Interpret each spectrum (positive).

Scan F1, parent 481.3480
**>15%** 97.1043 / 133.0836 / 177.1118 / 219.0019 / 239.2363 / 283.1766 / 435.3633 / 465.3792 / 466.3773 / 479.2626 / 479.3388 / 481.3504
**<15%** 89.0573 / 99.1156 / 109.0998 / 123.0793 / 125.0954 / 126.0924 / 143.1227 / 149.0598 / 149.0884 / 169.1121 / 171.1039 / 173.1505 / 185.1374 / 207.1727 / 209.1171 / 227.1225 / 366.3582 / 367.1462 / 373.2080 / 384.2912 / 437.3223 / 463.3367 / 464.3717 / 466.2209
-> Losses from the precursor: H2O to 463.3367. By mass alone: 126.0924 C7H12NO+. tR 473 s.

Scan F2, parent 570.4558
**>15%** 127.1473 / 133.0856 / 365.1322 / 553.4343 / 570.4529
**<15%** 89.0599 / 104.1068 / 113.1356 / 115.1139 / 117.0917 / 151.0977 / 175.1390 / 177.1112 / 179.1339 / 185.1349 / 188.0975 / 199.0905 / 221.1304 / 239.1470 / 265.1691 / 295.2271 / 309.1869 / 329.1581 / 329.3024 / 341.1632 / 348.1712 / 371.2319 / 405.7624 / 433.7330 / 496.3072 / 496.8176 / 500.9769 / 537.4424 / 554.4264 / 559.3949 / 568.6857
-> By mass alone: 127.1473 C9H19+, 117.0917 C6H13O2+, 104.1068 C5H14NO+, 89.0599 C4H9O2+. Commonly read as 104.1068 (choline), 89.0599 (polyethylene glycol unit), though other structures fit. tR 516 s.

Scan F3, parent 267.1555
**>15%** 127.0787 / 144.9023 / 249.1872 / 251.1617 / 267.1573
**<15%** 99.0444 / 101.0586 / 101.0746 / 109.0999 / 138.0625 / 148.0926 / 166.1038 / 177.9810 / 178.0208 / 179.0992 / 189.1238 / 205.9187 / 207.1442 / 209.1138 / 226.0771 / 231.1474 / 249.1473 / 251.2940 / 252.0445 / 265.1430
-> Tentative composition C13H24NaO4+. This scan alone may not settle the call. tR 549 s.

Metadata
Species: Homo sapiens
Acquired on: maXis
Preparation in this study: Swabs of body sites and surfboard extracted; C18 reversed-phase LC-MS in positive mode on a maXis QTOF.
Sample: material: skin swab: Mouth; method: C18 reversed phase, positive mode, maXis
Study: Surferbiome Ireland
